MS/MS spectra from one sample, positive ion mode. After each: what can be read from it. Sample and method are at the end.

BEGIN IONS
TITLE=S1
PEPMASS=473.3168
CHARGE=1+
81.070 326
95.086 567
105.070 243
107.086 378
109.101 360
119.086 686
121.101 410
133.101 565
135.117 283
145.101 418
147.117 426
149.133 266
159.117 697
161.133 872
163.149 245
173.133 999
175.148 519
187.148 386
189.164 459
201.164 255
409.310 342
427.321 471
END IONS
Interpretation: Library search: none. Ranked ion formulas (unconfirmed): C31H41N2O2+, score 0.24. Low-mass fragments fit 173.133 C13H17+, 163.149 C12H19+, 161.133 C12H17+, 159.117 C12H15+, 149.133 C11H17+, 147.117 C11H15+, 145.101 C11H13+, 135.117 C10H15+, 133.101 C10H13+, 121.101 C9H13+, 119.086 C9H11+, 109.101 C8H13+, 107.086 C8H11+, 105.070 C8H9+, 95.086 C7H11+, 81.070 C6H9+. RT 263 s.

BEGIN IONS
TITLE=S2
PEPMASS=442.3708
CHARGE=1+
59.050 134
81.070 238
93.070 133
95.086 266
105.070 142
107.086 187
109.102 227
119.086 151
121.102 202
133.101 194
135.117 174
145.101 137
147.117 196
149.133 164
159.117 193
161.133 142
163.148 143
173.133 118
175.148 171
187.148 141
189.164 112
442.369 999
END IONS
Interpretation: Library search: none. Ranked ion formulas (unconfirmed): C29H48NO2+, score 0.44. Low-mass fragments fit 173.133 C13H17+, 163.148 C12H19+, 161.133 C12H17+, 159.117 C12H15+, 149.133 C11H17+, 147.117 C11H15+, 145.101 C11H13+, 135.117 C10H15+, 133.101 C10H13+, 121.102 C9H13+, 119.086 C9H11+, 109.102 C8H13+, 107.086 C8H11+, 105.070 C8H9+, 95.086 C7H11+, 93.070 C7H9+, 81.070 C6H9+, 59.050 C3H7O+. RT 255 s.

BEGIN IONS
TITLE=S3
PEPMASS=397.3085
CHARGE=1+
70.066 999 C4H8N+
81.070 210 C6H9+
88.076 127 C4H10NO+
93.070 129 C7H9+
95.086 262 C7H11+
105.070 81 C8H9+
107.086 129 C8H11+
109.101 253 C8H13+
126.092 81 C7H12NO+
229.195 165
231.211 80 C17H27+ loss of C5H14N2O4
235.170 132 C15H23O2+ loss of C7H18N2O2
257.190 75
314.248 144 C21H32NO+ loss of CH9NO3
332.259 322 C21H34NO2+ loss of CH7NO2
339.269 132
357.280 266
361.285 706 C22H37N2O2+ loss of 2 H2O
362.288 164
379.295 781 C22H39N2O3+ loss of H2O
380.301 161
397.306 517 C22H41N2O4+ (precursor)
END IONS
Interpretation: C22H41N2O4+; most likely C22H40N2O4 as [M+H]+. No structure assigned. RT 257 s.

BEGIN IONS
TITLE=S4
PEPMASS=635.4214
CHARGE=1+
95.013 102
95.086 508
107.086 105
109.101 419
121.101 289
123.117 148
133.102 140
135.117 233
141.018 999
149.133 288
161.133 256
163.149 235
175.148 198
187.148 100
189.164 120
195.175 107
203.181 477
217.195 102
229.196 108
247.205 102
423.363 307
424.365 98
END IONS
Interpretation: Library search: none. No formula scored well. Low-mass fragments fit 163.149 C12H19+, 161.133 C12H17+, 149.133 C11H17+, 135.117 C10H15+, 133.102 C10H13+, 123.117 C9H15+, 121.101 C9H13+, 109.101 C8H13+, 107.086 C8H11+, 95.086 C7H11+, 95.013 C5H3O2+. RT 272 s.

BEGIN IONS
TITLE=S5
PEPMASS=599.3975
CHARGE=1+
81.070 381 C6H9+
95.086 999 C7H11+
107.086 682 C8H11+
109.101 985 C8H13+
119.086 505 C9H11+
121.101 645 C9H13+
133.101 684 C10H13+
135.117 622 C10H15+
147.118 464 C11H15+
149.133 528 C11H17+
159.118 390 C12H15+
161.132 497 C12H17+
163.148 366 C12H19+
175.148 594 C13H19+
177.164 422 C13H21+
187.148 330 C14H19+
189.164 543 C14H21+
201.164 352 C15H21+
203.180 685 C15H23+
215.180 392 C16H23+
217.196 424 C16H25+
229.195 483 C17H25+
END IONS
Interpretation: [M+H-2H2O]+ of C36H58O9; a weak lead is soyasapogenol B 3-O-beta-glucuronide, CC1(C)CC(O)C2(C)CCC3(C)C(=CCC4C5(C)CCC(OC6OC(C(=O)O)C(O)C(O)C6O)C(C)(CO)C5CCC43C)C2C1 or something close to it. RT 267 s.
Ranked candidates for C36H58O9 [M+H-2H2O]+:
  soyasapogenol B 3-O-beta-glucuronide, CC1(C)CC(O)C2(C)CCC3(C)C(=CCC4C5(C)CCC(OC6OC(C(=O)O)C(O)C(O)C6O)C(C)(CO)C5CCC43C)C2C1 24%
  none of these 76%

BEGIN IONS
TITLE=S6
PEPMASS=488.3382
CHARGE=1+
80.948 65
95.086 107 C7H11+
107.086 86 C8H11+
109.102 80 C8H13+
119.086 102 C9H11+
121.101 100 C9H13+
133.101 81 C10H13+
145.101 88 C11H13+
147.117 81 C11H15+
149.133 64 C11H17+
159.117 106 C12H15+
161.133 107 C12H17+
173.133 95 C13H17+
187.149 103 C14H19+
189.164 115 C14H21+
190.123 79 C12H16NO+
201.164 94 C15H21+
205.159 83 C14H21O+
337.253 73 C24H33O+ loss of C5H13NO4
355.264 216 C24H35O2+ loss of C5H11NO3
373.274 104 C24H37O3+ loss of C5H9NO2
488.338 999 C29H46NO5+ (precursor)
END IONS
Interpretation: Best ion formula, uncertain: C29H46NO5+. This ion alone may not settle the call. RT 252 s.

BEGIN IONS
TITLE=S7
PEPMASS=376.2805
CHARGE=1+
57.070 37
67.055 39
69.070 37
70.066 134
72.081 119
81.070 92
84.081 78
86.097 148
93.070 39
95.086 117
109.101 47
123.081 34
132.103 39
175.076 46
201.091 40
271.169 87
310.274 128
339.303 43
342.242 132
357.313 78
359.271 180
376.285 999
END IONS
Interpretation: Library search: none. No formula scored well. Low-mass fragments fit 132.103 C6H14NO2+, 109.101 C8H13+, 95.086 C7H11+, 93.070 C7H9+, 86.097 C5H12N+, 84.081 C5H10N+, 81.070 C6H9+, 72.081 C4H10N+, 70.066 C4H8N+, 69.070 C5H9+, 67.055 C5H7+, 57.070 C4H9+. RT 249 s.

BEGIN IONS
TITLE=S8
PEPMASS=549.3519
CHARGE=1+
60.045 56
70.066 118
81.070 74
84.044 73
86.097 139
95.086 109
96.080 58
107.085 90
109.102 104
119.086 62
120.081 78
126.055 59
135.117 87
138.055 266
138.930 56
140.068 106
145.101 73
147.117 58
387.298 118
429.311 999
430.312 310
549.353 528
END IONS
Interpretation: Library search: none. No formula scored well. Losses from the precursor: C6H10O5 to 387.298. Low-mass fragments fit 147.117 C11H15+, 145.101 C11H13+, 135.117 C10H15+, 119.086 C9H11+, 109.102 C8H13+, 107.085 C8H11+, 96.080 C6H10N+, 95.086 C7H11+, 86.097 C5H12N+, 84.044 C4H6NO+, 81.070 C6H9+, 70.066 C4H8N+, 60.045 C2H6NO+. RT 248 s.

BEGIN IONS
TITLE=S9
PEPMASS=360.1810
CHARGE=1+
69.070 83 C5H9+
70.066 69 C4H8N+
72.081 282 C4H10N+
81.070 237 C6H9+
85.065 87 C5H9O+
86.097 210 C5H12N+
93.070 93 C7H9+
95.086 216 C7H11+
97.101 79 C7H13+
105.034 310 C7H5O+
107.085 122 C8H11+
109.102 88 C8H13+
121.101 121 C9H13+
123.117 124 C9H15+
133.101 222 C10H13+
135.117 84 C10H15+
145.101 73 C11H13+
147.080 69
149.060 77 C9H9O2+
163.076 999 C10H11O2+ loss of C10H15NO3
164.079 70
344.259 91
END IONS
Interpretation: Best ion formula, uncertain: C20H26NO5+. RT 249 s.
Ranked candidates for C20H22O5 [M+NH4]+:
  Di(propylene glycol) dibenzoate, CC(COCC(C)OC(=O)c1ccccc1)OC(=O)c1ccccc1 6%
  2-(2-benzoyloxypropoxy)propyl benzoate, CC(COC(=O)c1ccccc1)OCC(C)OC(=O)c1ccccc1 4%
  none of these 90%

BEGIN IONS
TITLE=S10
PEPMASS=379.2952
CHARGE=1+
67.055 169 C5H7+
70.066 375 C4H8N+
72.081 573 C4H10N+
79.055 169 C6H7+
81.070 220 C6H9+
91.054 174 C7H7+
93.070 199 C7H9+
105.070 150 C8H9+
119.086 261 C9H11+
133.102 166 C10H13+
157.102 175 C12H13+
171.081 209 C12H11O+
185.096 418 C13H13O+ loss of C9H26N2O2
199.112 163 C14H15O+ loss of C8H24N2O2
203.180 164 C15H23+ loss of C7H16N2O3
227.180 204
255.174 999
256.178 202
326.248 263 C22H32NO+ loss of 2 H2O + NH3
343.275 206 C22H35N2O+ loss of 2 H2O
344.256 168
361.286 567 C22H37N2O2+ loss of H2O
END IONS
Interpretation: C22H39N2O3+; most likely C22H38N2O3 as [M+H]+. No structure assigned. RT 273 s.

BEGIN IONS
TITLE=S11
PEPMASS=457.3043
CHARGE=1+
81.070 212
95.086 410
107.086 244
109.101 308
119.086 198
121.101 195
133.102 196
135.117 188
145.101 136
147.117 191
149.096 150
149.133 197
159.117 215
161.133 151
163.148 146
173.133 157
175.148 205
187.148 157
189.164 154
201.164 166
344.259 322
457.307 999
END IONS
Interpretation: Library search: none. No formula scored well. Low-mass fragments fit 173.133 C13H17+, 163.148 C12H19+, 161.133 C12H17+, 159.117 C12H15+, 149.133 C11H17+, 149.096 C10H13O+, 147.117 C11H15+, 145.101 C11H13+, 135.117 C10H15+, 133.102 C10H13+, 121.101 C9H13+, 119.086 C9H11+, 109.101 C8H13+, 107.086 C8H11+, 95.086 C7H11+, 81.070 C6H9+. RT 251 s.

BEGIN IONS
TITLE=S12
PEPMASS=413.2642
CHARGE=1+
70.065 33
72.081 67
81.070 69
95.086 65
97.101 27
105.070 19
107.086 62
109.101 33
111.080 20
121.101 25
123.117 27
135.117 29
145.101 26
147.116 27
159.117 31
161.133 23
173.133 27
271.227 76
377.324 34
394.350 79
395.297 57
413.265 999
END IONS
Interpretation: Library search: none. No formula scored well. Low-mass fragments fit 173.133 C13H17+, 161.133 C12H17+, 159.117 C12H15+, 147.116 C11H15+, 145.101 C11H13+, 135.117 C10H15+, 123.117 C9H15+, 121.101 C9H13+, 109.101 C8H13+, 107.086 C8H11+, 105.070 C8H9+, 97.101 C7H13+, 95.086 C7H11+, 81.070 C6H9+, 72.081 C4H10N+, 70.065 C4H8N+. RT 269 s.

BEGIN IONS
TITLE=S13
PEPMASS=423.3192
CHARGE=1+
81.070 38 C6H9+
95.086 71 C7H11+
97.029 35 C5H5O2+
105.070 31 C8H9+
107.086 41 C8H11+
109.101 47 C8H13+
121.101 32 C9H13+
124.039 29 C6H6NO2+
133.101 32 C10H13+
135.117 40 C10H15+
145.101 33 C11H13+
159.117 29 C12H15+
161.133 29 C12H17+
201.164 31 C15H21+
351.232 30
353.247 68
369.241 61
370.247 39
371.259 83
387.255 36
404.214 123
423.320 999 C22H44N2NaO4+ (precursor)
END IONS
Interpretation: C22H44N2NaO4+; most likely C22H44N2O4 as [M+Na]+. No structure assigned. This ion alone may not settle the call. RT 250 s.

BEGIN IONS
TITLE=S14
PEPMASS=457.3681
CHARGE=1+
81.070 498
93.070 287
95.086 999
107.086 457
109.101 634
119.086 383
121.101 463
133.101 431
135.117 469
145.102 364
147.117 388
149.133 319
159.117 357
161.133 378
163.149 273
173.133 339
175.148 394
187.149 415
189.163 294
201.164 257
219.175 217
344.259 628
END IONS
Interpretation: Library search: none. No formula scored well. Low-mass fragments fit 173.133 C13H17+, 163.149 C12H19+, 161.133 C12H17+, 159.117 C12H15+, 149.133 C11H17+, 147.117 C11H15+, 145.102 C11H13+, 135.117 C10H15+, 133.101 C10H13+, 121.101 C9H13+, 119.086 C9H11+, 109.101 C8H13+, 107.086 C8H11+, 95.086 C7H11+, 93.070 C7H9+, 81.070 C6H9+. RT 251 s.

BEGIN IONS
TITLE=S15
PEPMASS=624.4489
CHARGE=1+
73.029 326 C3H5O2+
95.086 505 C7H11+
107.086 260 C8H11+
109.101 346 C8H13+
121.101 324 C9H13+
133.101 344 C10H13+
147.117 292 C11H15+
149.133 439 C11H17+
159.117 360 C12H15+
161.133 351 C12H17+
175.148 452 C13H19+
177.164 432 C13H21+
187.148 352 C14H19+
189.165 470 C14H21+
201.164 495 C15H21+
203.180 432 C15H23+
207.174 642 C14H23O+
219.175 258 C15H23O+
421.346 521
439.358 999
440.362 402
457.369 480 C30H49O3+ loss of C5H13NO5
END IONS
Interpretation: C35H62NO8+; most likely C35H58O8 as [M+NH4]+. No structure assigned. Class: Prenol lipids. RT 272 s.
Ranked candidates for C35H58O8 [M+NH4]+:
  CC1(C)CC2C3=CCC4C5(C)CCC(O)C(C)(CO)C5CCC4(C)C3(C)CCC2(C)C(OC2OCC(O)C(O)C2O)C1O 13%
  CC1(C)CC2C3=CCC4C5(C)CCC(O)C(C)(CO)C5CCC4(C)C3(C)CCC2(C)C(O)C1OC1OCC(O)C(O)C1O 5%
  none of these 82%

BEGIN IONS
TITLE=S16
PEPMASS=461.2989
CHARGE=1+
69.070 346 C5H9+
84.081 939 C5H10N+
86.097 166 C5H12N+
95.086 165 C7H11+
120.081 100
128.071 159 C6H10NO2+
130.087 534 C6H12NO2+
133.065 152 C9H9O+
166.159 102 C11H20N+
183.186 96 C11H23N2+
208.098 164 C11H14NO3+
255.171 109 C13H23N2O3+
274.144 785 C16H20NO3+ loss of C10H21NO2
275.147 149
337.176 999 C17H25N2O5+ loss of C9H16
338.180 190
375.228 301 C21H31N2O4+ loss of C5H10O
393.239 700 C21H33N2O5+ loss of C5H8
394.243 133
405.238 238 C22H33N2O5+ loss of C4H8
443.289 135 C26H39N2O4+ loss of H2O
461.299 358 C26H41N2O5+ (precursor)
END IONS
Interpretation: C26H41N2O5+; most likely C26H40N2O5 as [M+H]+. No structure assigned. RT 245 s.

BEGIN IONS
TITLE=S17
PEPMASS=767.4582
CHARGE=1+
95.086 496 C7H11+
107.086 245 C8H11+
109.101 486 C8H13+
119.086 191 C9H11+
121.101 261 C9H13+
133.101 234 C10H13+
135.117 270 C10H15+
141.018 999 C6H5O4+
149.133 288 C11H17+
161.133 240 C12H17+
163.148 305 C12H19+
175.148 268 C13H19+
177.164 289 C13H21+
189.164 299 C14H21+
201.164 230 C15H21+
203.180 511 C15H23+
215.180 220 C16H23+
217.195 259 C16H25+
229.195 210 C17H25+
423.363 659 C30H47O+
424.366 200
441.373 489 C30H49O2+
END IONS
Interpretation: [M+H]+ of C41H66O13; probably Soyasaponin IV, CC1(C)CC(O)C2(C)CCC3(C)C(=CCC4C5(C)CCC(OC6OC(C(=O)O)C(O)C(O)C6OC6OCC(O)C(O)C6O)C(C)(CO)C5CCC43C)C2C1 or a near isomer. Class: Prenol lipids. RT 270 s.
Ranked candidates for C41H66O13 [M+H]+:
  Soyasaponin IV, CC1(C)CC(O)C2(C)CCC3(C)C(=CCC4C5(C)CCC(OC6OC(C(=O)O)C(O)C(O)C6OC6OCC(O)C(O)C6O)C(C)(CO)C5CCC43C)C2C1 18%
  none of these 82%

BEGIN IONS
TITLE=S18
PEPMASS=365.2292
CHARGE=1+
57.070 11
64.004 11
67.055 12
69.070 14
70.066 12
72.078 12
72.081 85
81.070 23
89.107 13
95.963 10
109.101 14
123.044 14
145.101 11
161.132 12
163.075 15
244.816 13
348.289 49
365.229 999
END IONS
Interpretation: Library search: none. No formula scored well. Low-mass fragments fit 161.132 C12H17+, 145.101 C11H13+, 109.101 C8H13+, 89.107 C4H13N2+, 81.070 C6H9+, 72.081 C4H10N+, 70.066 C4H8N+, 69.070 C5H9+, 67.055 C5H7+, 57.070 C4H9+. RT 275 s.

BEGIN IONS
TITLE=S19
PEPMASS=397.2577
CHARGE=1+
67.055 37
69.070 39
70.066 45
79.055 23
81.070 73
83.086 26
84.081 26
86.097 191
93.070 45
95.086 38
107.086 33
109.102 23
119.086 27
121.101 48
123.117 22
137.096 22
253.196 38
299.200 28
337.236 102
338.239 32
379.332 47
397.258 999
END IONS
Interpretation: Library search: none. No formula scored well. Losses from the precursor: C2H4O2 to 337.236. Low-mass fragments fit 123.117 C9H15+, 121.101 C9H13+, 119.086 C9H11+, 109.102 C8H13+, 107.086 C8H11+, 95.086 C7H11+, 93.070 C7H9+, 86.097 C5H12N+, 84.081 C5H10N+, 83.086 C6H11+, 81.070 C6H9+, 79.055 C6H7+, 70.066 C4H8N+, 69.070 C5H9+, 67.055 C5H7+. RT 253 s.

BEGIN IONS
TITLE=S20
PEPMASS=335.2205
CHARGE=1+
55.055 31 C4H7+
57.070 31 C4H9+
69.070 125 C5H9+
71.086 30 C5H11+
81.070 111 C6H9+
83.086 160 C6H11+
93.070 26 C7H9+
95.086 83 C7H11+
97.101 183 C7H13+
109.101 95 C8H13+
111.117 85 C8H15+
121.101 96 C9H13+
123.117 34 C9H15+
133.101 66 C10H13+
151.112 40 C10H15O+ loss of C8H17NaO3
161.133 36 C12H17+ loss of C6H15NaO4
175.148 40 C13H19+ loss of C5H13NaO4
245.227 37
263.237 96
281.246 168
282.249 27
335.219 999 C18H32NaO4+ (precursor)
END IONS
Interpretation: C18H32NaO4+; most likely C18H32O4 as [M+Na]+. No structure assigned. RT 270 s.

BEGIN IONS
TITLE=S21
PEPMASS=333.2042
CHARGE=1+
81.070 69 C6H9+
95.086 57 C7H11+
105.034 71 C7H5O+
121.101 48 C9H13+
149.060 993 C9H9O2+ loss of C9H21NaO2
150.064 133
262.142 46
310.677 68
333.204 999 C18H30NaO4+ (precursor)
END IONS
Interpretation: C18H30NaO4+; most likely C18H30O4 as [M+Na]+. No structure assigned. This scan alone may not settle the call. RT 261 s.

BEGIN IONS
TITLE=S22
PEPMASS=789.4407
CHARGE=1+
137.021 78 C5H6NaO3+
163.001 52 C6H4NaO4+
181.011 206 C6H6NaO5+
239.053 450 C9H12NaO6+
240.057 55
251.054 48
269.063 55 C10H14NaO7+
313.053 371 C11H14NaO9+
331.026 57
331.064 999 C11H16NaO10+
332.067 75
481.370 42 C32H49O3+
789.430 133
END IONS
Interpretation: C41H66NaO13+; most likely C41H66O13 as [M+Na]+. No structure assigned. RT 271 s.

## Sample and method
Sample origin: Mus musculus
Acquired on: QExactive
Study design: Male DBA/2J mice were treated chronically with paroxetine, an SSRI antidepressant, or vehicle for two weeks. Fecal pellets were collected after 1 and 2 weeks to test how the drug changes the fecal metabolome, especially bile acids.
Preparation in this study: Fecal pellets dried, homogenized, extracted with 50% methanol, resuspended in 50:50 methanol/water. UHPLC Kinetex C18 with water/acetonitrile 0.1% formic acid gradient, Q Exactive, positive mode, data-dependent MS2.
Sample metadata: material: feces; strain: DBA/2J; time: 2 weeks
Project: Mouse Paroxetine administration
